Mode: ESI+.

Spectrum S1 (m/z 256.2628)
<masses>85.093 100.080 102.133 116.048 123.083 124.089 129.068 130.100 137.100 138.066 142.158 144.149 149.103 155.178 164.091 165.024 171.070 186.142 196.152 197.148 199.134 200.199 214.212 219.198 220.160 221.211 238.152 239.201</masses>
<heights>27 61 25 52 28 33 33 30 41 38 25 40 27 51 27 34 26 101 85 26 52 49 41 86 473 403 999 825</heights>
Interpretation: Tentative composition C16H34NO+. This scan alone may not settle the call. Some main peaks are unassigned, so the spectrum may be mixed. Retention time: 21.4 min.

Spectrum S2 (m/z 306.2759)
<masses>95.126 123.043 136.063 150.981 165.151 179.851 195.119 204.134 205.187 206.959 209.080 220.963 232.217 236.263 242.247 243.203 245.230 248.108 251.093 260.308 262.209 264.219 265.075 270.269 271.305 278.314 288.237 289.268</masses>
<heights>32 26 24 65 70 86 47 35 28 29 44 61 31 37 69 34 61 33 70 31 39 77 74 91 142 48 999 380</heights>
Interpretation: Tentative composition C18H37NNaO+. This ion alone may not settle the call. Some main peaks are unassigned, so the spectrum may be mixed. Retention time: 17.8 min.

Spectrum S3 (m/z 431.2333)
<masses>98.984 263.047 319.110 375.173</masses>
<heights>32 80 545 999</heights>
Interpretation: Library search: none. Formula candidates: C25H36O4P+, score 0.33. Precursor loses C4H8 to 375.173. Retention time: 16.2 min.

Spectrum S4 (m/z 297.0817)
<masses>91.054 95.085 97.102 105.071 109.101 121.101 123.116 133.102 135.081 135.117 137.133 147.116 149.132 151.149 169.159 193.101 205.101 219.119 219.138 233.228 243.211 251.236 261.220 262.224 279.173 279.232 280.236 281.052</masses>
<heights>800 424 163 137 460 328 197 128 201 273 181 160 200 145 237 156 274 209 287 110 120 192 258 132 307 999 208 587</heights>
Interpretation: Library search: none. Formula: undetermined. Low-mass fragments fit 95.085 C7H11+, 91.054 C7H7+. Retention time: 16.4 min.

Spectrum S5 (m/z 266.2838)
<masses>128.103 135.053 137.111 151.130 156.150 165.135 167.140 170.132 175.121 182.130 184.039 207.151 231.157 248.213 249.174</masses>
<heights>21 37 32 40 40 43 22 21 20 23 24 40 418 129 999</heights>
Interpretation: Tentative composition C18H36N+. This scan alone may not settle the call. Some main peaks are unassigned, so the spectrum may be mixed. Retention time: 18.8 min.

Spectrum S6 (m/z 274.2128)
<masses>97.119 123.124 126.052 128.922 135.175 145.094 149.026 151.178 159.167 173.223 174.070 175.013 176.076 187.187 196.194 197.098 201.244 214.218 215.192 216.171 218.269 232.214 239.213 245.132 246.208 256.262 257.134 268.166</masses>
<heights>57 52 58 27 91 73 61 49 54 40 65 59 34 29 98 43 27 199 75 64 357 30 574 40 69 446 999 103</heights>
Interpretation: Composition C16H29NNaO+; not identified further. This ion alone may not settle the call. Some main peaks are unassigned, so the spectrum may be mixed. Retention time: 18.5 min.

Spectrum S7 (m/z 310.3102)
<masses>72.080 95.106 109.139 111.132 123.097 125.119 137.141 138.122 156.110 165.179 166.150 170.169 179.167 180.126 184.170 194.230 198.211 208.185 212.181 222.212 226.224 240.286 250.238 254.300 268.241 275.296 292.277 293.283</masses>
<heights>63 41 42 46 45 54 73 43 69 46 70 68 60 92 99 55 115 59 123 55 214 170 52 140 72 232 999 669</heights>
<annotation>"" "" "" "" "" "" "" "" "" "" "" "" "" "" "C11H22NO+" "" "" "" "" "" "" "" "" "" "" "" "" "C20H37O+ loss of NH3"</annotation>
Interpretation: Tentative composition C20H40NO+. Estimated probability 0.80. Retention time: 26.3 min.

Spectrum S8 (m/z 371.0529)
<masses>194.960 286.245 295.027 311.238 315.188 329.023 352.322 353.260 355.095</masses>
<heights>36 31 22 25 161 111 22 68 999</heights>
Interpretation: Likely metal adduct ion. This scan alone may not settle the call. Estimated probability 0.76. Retention time: 20.3 min.

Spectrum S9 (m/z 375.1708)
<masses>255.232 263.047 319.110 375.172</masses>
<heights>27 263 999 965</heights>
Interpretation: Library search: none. Formula candidates: C21H28O4P+, score 0.70. Top candidate: [M+H]+ of C21H27O4P. If C21H28O4P+: main product ions: 319.110 C17H20O4P+, 263.047 C13H12O4P+. Precursor loses C4H8 to 319.110. Retention time: 14.9 min.

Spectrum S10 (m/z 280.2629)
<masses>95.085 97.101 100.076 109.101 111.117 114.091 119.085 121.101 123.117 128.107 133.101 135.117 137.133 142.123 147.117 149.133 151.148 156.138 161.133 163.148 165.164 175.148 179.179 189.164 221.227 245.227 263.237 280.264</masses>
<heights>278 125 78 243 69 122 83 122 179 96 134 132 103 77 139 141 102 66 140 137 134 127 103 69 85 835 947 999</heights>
<annotation>"C7H11+" "C7H13+" "C5H10NO+" "C8H13+" "C8H15+" "C6H12NO+" "C9H11+" "C9H13+" "C9H15+" "C7H14NO+" "C10H13+" "C10H15+" "C10H17+" "C8H16NO+" "C11H15+" "C11H17+" "C11H19+" "C9H18NO+" "" "C12H19+" "C12H21+" "" "C13H23+" "" "C16H29+ loss of C2H5NO" "C18H29+ loss of H2O + NH3" "C18H31O+ loss of NH3" "C18H34NO+ precursor"</annotation>
Interpretation: A weak lead: FA 18:2 amide, C18H33NO, [M+H]+. Estimated probability 0.66. Retention time: 15.8 min.

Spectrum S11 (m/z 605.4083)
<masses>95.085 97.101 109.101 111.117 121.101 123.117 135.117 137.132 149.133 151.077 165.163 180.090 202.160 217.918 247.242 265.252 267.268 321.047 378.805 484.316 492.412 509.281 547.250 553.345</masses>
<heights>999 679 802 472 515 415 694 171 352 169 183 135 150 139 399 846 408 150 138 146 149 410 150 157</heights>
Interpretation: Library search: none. Formula: undetermined. Low-mass fragments fit 149.133 C11H17+, 137.132 C10H17+, 135.117 C10H15+, 123.117 C9H15+, 121.101 C9H13+, 111.117 C8H15+, 109.101 C8H13+, 97.101 C7H13+, 95.085 C7H11+. Retention time: 15.8 min.

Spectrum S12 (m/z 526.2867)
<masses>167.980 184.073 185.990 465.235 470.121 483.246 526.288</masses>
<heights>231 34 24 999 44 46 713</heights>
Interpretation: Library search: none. Formula candidates: C27H41N3NaO6+, score 0.11. Retention time: 24.2 min.

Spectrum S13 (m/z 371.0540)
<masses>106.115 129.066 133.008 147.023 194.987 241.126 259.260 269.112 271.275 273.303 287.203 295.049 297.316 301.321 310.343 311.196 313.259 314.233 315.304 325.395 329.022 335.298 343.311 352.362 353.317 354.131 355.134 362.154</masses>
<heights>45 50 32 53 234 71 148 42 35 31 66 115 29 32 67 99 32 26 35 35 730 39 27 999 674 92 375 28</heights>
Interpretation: Likely metal adduct ion. This scan alone may not settle the call. Estimated probability 0.76. Retention time: 24.2 min.

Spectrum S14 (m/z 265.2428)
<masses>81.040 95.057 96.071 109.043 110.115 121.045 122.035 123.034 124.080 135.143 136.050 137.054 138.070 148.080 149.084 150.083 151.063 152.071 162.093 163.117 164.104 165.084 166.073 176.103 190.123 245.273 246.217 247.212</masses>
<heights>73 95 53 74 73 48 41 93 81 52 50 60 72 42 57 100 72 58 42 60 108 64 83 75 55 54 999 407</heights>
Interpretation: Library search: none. Formula: undetermined. Retention time: 21.3 min.

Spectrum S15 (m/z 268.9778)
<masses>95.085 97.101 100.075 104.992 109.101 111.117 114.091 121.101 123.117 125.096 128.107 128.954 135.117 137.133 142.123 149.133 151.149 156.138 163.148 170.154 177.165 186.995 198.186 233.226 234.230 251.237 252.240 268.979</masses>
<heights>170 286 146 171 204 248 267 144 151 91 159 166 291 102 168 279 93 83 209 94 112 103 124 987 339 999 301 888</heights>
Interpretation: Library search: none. Formula: undetermined. Retention time: 25.5 min.

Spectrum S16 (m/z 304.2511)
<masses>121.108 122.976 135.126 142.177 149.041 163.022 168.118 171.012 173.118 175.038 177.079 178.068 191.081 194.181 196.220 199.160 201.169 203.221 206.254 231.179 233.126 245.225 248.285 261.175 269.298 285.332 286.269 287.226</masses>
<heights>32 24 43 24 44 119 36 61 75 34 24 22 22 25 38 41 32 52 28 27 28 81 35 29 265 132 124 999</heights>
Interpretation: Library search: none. Formula: undetermined. Precursor loses NH3 to 287.226. Low-mass fragments fit 173.118 C9H17O3+. Retention time: 21.3 min.

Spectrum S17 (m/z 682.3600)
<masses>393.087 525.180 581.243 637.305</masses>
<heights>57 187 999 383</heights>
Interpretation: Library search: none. Formula candidates: C31H56NO15+, score 0.28; C35H56NO10S+, score 0.18. Precursor loses C2H7N to 637.305. Retention time: 23.3 min.

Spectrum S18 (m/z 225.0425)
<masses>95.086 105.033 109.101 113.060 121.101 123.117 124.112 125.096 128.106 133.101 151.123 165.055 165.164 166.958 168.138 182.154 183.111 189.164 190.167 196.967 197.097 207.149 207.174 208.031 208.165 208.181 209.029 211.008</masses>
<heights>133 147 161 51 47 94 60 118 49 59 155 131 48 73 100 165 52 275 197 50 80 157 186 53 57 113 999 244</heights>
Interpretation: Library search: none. Formula: undetermined. Low-mass fragments fit 113.060 C6H9O2+. Retention time: 21.1 min.

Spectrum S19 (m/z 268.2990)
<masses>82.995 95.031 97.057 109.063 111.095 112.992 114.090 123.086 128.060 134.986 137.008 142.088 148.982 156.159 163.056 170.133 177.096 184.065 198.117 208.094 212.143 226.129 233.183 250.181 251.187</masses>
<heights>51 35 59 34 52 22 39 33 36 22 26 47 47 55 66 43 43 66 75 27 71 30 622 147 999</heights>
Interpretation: Tentative composition C18H38N+. Some main peaks are unassigned, so the spectrum may be mixed. Retention time: 21.7 min.

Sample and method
Sample origin: Homo sapiens
Instrument: LTQ Orbitrap Velos
Preparation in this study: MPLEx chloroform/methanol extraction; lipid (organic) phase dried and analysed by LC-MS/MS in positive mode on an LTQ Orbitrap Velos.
Sample: material: Calu-3 2B4 cells; treatment: MERS-CoV delta4b mutant infection; time: 12 hours; method: lipidomics, positive mode
Study: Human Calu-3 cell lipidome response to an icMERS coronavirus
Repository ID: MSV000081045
